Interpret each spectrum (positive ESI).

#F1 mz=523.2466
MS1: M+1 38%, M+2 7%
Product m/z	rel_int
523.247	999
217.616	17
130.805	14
The ion is C29H40KO6+. This ion alone may not settle the call. Elutes at 115 s. CE 30.

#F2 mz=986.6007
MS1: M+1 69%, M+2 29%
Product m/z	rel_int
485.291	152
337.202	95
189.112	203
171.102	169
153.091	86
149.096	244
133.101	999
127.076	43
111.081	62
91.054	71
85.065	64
[2M+NH4]+ of C29H40O6, probably CCCc1ccc(C2OC(C(O)CO)C3OC(c4ccc(CCC)cc4)OC(CCC)C3O2)cc1. This ion alone may not settle the call. Estimated probability 0.72. Elutes at 119 s. CE 30.
Peak assignments: 85.065 = C5H9O+; 91.054 = C7H7+ benzyl/tropylium; 111.081 = C7H11O+; 127.076 = C7H11O2+; 133.101 = C10H13+; 149.096 = C10H13O+; 153.091 = C9H13O2+; 171.102 = C9H15O3+; 189.112 = C9H17O4+; 337.202 = C19H29O5+; 485.291 = C29H41O6+

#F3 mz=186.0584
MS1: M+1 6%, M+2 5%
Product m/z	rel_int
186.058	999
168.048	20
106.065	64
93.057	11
Tentative composition C8H12NO2S+. The call may need more than this one scan. Estimated probability 0.73. Elutes at 141 s. CE 30.
Peak assignments: 93.057 = C6H7N+•; 106.065 = C7H8N+ (loss of CH4O2S); 168.048 = C8H10NOS+ (loss of H2O); 186.058 = C8H12NO2S+ precursor

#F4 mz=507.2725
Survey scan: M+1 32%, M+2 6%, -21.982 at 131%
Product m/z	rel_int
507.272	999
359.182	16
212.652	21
The ion is C29H40NaO6+. A better scan would help confirm this. Elutes at 126 s. CE 30.

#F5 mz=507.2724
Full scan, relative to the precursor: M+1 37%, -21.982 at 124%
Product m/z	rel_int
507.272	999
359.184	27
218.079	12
Tentative composition C29H40NaO6+. A better scan would help confirm this. Estimated probability 0.86. Elutes at 141 s. CE 30.
Peak assignments: 359.184 = C19H28NaO5+ (loss of C10H12O); 507.272 = C29H40NaO6+ precursor
Structure candidates for C29H40O6 [M+Na]+, most likely first: CCCc1ccc(C2OC(C(O)CO)C3OC(c4ccc(CCC)cc4)OC(CCC)C3O2)cc1 (0.30); none of these (0.70)

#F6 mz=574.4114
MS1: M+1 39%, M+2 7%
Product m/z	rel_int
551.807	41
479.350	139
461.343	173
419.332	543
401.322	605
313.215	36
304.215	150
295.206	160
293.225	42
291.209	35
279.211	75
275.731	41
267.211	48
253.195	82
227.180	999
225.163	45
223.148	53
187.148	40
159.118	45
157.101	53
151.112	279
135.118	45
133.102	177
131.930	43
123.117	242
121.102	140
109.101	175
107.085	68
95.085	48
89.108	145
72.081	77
Likely formula C34H52O6 ([M+NH4]+, ion C34H56NO6+). Estimated probability 0.89. Elutes at 118 s. CE 30.
Peak assignments: 95.085 = C7H11+; 107.085 = C8H11+; 109.101 = C8H13+; 121.102 = C9H13+; 123.117 = C9H15+; 133.102 = C10H13+; 135.118 = C10H15+; 151.112 = C10H15O+; 157.101 = C12H13+; 159.118 = C12H15+; 223.148 = C17H19+; 227.180 = C17H23+; 253.195 = C19H25+; 267.211 = C20H27+; 279.211 = C21H27+; 295.206 = C21H27O+; 461.343 = C32H45O2+ (loss of C2H11NO4)

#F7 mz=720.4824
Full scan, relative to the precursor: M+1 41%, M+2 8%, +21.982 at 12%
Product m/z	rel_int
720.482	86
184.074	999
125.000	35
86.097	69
Tentative composition C37H71NO10P+. Likely class: Glycerophospholipids. Estimated probability 0.75. Elutes at 134 s. CE 30.
Peak assignments: 86.097 = C5H12N+; 184.074 = C5H15NO4P+; 720.482 = C37H71NO10P+ precursor

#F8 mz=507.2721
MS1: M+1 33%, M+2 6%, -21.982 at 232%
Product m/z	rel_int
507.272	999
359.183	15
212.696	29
The ion is C29H40NaO6+. A better scan would help confirm this. Elutes at 116 s. CE 30.

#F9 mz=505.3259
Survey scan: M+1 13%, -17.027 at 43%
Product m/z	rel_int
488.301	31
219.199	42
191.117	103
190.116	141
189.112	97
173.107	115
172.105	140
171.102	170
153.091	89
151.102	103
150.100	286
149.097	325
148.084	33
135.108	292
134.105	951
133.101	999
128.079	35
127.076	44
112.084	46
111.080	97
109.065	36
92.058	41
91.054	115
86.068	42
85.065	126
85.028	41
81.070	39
Fragments with one fitting formula: 173.107 C11H13N2+, 171.102 C9H15O3+, 153.091 C9H13O2+, 149.097 C10H13O+, 133.101 C10H13+, 111.080 C7H11O+, 91.054 C7H7+, 85.065 C5H9O+. No formula scored well. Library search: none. Elutes at 114 s. CE 30.

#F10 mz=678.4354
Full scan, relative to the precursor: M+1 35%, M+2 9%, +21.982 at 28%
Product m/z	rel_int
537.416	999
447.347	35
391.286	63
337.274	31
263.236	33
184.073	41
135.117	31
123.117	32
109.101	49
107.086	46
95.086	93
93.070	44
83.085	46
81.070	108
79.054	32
Tentative composition C34H65NO10P+. Estimated probability 0.80. Elutes at 139 s. CE 30.
Peak assignments: 81.070 = C6H9+; 83.085 = C6H11+; 93.070 = C7H9+; 95.086 = C7H11+; 107.086 = C8H11+; 109.101 = C8H13+; 184.073 = C5H15NO4P+; 391.286 = C24H39O4+; 537.416 = C32H57O6+ (loss of C2H8NO4P)

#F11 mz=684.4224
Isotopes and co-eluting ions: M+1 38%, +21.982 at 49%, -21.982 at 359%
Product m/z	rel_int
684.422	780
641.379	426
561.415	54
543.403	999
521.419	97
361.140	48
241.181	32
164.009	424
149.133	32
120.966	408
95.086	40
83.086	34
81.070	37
Tentative composition C34H64NNaO9P+. Elutes at 130 s. CE 30.
Peak assignments: 164.009 = C2H8NNaO4P+; 361.140 = C14H27NaO7P+; 521.419 = C30H58NaO5+ (loss of C4H6NO4P); 543.403 = C32H56NaO5+ (loss of C2H8NO4P); 561.415 = C32H58NaO6+ (loss of C2H6NO3P); 641.379 = C32H59NaO9P+ (loss of C2H5N); 684.422 = C34H64NNaO9P+ precursor

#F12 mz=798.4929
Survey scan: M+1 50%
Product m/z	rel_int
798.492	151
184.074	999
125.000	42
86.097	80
Tentative composition C42H73NO11P+. Estimated probability 0.70. Elutes at 118 s. CE 30.
Peak assignments: 86.097 = C5H12N+; 125.000 = C2H6O4P+; 184.074 = C5H15NO4P+; 798.492 = C42H73NO11P+ precursor

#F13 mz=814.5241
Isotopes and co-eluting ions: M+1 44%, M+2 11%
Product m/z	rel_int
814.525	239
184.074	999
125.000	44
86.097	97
Tentative composition C43H77NO11P+. Likely class: Glycerophospholipids. Estimated probability 0.68. Elutes at 140 s. CE 30.
Peak assignments: 86.097 = C5H12N+; 125.000 = C2H6O4P+; 184.074 = C5H15NO4P+; 814.525 = C43H77NO11P+ precursor

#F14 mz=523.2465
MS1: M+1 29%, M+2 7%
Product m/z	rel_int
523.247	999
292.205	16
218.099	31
The ion is C29H40KO6+. This ion alone may not settle the call. Elutes at 119 s. CE 30.

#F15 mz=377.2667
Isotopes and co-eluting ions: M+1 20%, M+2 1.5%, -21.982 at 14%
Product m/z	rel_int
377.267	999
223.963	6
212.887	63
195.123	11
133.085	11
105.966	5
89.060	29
The ion is C21H38NaO4+. This ion alone may not settle the call. Elutes at 129 s. CE 30.

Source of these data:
Source: Arabidopsis thaliana
Instrument: Thermo Q Exactive HF hybrid Orbitrap
Run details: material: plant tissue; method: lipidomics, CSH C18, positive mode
Data set: Arabidopsis Nit1 knockout metabolomics
Repository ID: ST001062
